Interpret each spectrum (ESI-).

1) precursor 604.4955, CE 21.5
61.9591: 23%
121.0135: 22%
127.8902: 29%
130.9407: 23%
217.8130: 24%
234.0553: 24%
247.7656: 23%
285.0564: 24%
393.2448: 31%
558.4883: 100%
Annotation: Tentative composition C37H66NO5-. Elutes at 13.2 min.

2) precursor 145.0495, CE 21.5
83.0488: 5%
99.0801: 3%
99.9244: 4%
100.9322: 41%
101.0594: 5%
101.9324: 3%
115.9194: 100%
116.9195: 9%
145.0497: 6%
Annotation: Reads as inorganic or metal-containing ion. The spectrum may be mixed. Elutes at 13.2 min.

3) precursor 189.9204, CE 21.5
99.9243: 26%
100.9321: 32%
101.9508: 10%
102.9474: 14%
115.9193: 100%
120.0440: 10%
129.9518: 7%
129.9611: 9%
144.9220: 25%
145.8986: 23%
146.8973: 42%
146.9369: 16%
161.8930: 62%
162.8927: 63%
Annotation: Reads as inorganic or metal-containing ion. Elutes at 13.2 min.

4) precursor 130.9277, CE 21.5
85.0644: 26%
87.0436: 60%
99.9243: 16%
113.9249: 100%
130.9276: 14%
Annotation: Reads as inorganic or metal-containing ion. The spectrum may be mixed. Elutes at 13.2 min.

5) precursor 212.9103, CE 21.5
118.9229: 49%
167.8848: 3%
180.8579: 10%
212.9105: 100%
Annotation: Reads as inorganic or metal-containing ion. A better scan would help confirm this. Elutes at 13.2 min.

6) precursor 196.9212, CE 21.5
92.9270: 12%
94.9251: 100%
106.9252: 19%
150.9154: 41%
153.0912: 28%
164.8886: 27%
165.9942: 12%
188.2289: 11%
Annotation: Reads as inorganic or metal-containing ion. Elutes at 13.1 min.

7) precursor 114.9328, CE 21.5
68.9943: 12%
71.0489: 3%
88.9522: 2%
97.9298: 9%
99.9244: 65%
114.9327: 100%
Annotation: Reads as inorganic or metal-containing ion. A better scan would help confirm this. Elutes at 13.1 min.

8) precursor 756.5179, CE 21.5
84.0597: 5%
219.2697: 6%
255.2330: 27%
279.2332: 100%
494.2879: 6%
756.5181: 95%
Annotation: Likely formula C41H76NO9P ([M-H]-, ion C41H75NO9P-). Class: Glycerophospholipids. Elutes at 13.1 min.
Chance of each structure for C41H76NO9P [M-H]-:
- CCCCCC=CCC=CCCCCCCCC(=O)OC(COC(=O)CCCCCCCCCCCCCCC)COP(=O)(O)OCCNC(C)=O (in silico), p=0.05
- CCCCCCC=CC=CCCCCCCCC(=O)OCC(COP(=O)(O)OCCNC(=O)CCCCCCCCCCCCCCC)OC(C)=O, p=0.04
- CCCCCC=CCC=CCCCCCCCC(=O)OCC(COP(=O)(O)OCCNC(C)=O)OC(=O)CCCCCCCCCCCCCCC (in silico), p=0.03
- CCCCCC=CCC=CCCCCCCCC(=O)OC(COC(C)=O)COP(=O)(O)OCCNC(=O)CCCCCCCCCCCCCCC, p=0.03
- not listed, p=0.85
Peak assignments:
- 255.2330 C16H31O2-
- 279.2332 C18H31O2-
- 494.2879 C23H45NO8P-
- 756.5181 C41H75NO9P- precursor

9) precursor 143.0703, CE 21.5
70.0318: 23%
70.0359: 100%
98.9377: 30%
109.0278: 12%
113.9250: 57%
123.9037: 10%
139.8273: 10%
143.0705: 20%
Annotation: Reads as inorganic or metal-containing ion. A better scan would help confirm this. The spectrum may be mixed. Elutes at 13.1 min.

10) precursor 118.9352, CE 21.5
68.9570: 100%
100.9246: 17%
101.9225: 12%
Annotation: Reads as inorganic or metal-containing ion. A better scan would help confirm this. The spectrum may be mixed. Elutes at 13.2 min.

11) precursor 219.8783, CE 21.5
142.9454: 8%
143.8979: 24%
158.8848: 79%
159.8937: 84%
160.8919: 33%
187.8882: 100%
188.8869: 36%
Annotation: Reads as inorganic or metal-containing ion. Elutes at 13.1 min.

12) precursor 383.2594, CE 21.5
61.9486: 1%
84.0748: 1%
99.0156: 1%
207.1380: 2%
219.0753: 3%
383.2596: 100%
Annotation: Tentative composition C25H35O3-. The spectrum may be mixed. Elutes at 13.1 min.

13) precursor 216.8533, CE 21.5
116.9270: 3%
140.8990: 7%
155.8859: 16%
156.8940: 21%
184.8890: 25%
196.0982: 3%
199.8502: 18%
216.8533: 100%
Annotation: Reads as inorganic or metal-containing ion. Elutes at 13.2 min.

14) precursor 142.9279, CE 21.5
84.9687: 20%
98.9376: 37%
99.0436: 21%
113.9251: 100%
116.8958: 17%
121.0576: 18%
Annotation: Reads as inorganic or metal-containing ion. The spectrum may be mixed. Elutes at 13.1 min.

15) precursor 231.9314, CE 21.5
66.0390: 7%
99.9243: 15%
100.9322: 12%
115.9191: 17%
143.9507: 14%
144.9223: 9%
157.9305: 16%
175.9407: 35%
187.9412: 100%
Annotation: Reads as inorganic or metal-containing ion. Elutes at 13.2 min.

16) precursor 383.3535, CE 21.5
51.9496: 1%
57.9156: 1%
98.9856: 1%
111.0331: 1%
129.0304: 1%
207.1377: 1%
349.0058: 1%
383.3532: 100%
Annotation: Tentative composition C24H47O3-. A better scan would help confirm this. Elutes at 13.1 min.

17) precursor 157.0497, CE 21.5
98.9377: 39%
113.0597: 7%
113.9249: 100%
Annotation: Reads as inorganic or metal-containing ion. The spectrum may be mixed. Elutes at 13.1 min.

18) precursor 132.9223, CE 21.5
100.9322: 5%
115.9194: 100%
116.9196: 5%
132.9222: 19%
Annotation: Reads as inorganic or metal-containing ion. A better scan would help confirm this. Elutes at 13.1 min.

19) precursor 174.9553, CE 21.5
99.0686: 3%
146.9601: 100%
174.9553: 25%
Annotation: Reads as inorganic or metal-containing ion. A better scan would help confirm this. Elutes at 13.1 min.

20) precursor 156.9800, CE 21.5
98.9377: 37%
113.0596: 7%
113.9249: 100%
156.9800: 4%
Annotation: Reads as inorganic or metal-containing ion. Elutes at 13.1 min.

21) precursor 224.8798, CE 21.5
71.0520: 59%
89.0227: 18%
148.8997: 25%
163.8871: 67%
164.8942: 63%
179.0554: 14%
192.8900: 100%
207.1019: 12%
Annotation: Reads as inorganic or metal-containing ion. Elutes at 13.1 min.

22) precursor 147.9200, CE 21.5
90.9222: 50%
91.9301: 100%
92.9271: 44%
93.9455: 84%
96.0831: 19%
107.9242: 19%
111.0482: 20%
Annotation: Reads as inorganic or metal-containing ion. Elutes at 13.2 min.

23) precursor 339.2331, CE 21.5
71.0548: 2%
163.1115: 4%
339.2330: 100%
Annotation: Ion formula C23H31O2-; adduct and structure open. A better scan would help confirm this. Elutes at 13.1 min.

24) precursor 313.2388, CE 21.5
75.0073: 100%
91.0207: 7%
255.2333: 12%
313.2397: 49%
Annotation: Likely formula C18H34O4 ([M-H]-, ion C18H33O4-). Elutes at 13.2 min.

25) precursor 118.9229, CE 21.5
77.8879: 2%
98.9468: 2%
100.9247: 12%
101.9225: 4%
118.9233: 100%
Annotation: Reads as inorganic or metal-containing ion. The spectrum may be mixed. Elutes at 13.1 min.

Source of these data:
Organism: Solanum lycopersicum
Instrument: Thermo Q Exactive Plus Orbitrap
Preparation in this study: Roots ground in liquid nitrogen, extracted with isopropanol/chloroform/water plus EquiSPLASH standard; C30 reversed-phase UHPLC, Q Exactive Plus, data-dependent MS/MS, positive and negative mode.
Sample metadata: material: roots; method: C30 reversed phase, negative mode; treatment: hypoxia (48 h waterlogging); strain: Moneymaker; extract: isopropanol/chloroform/methanol lipid extraction
Title: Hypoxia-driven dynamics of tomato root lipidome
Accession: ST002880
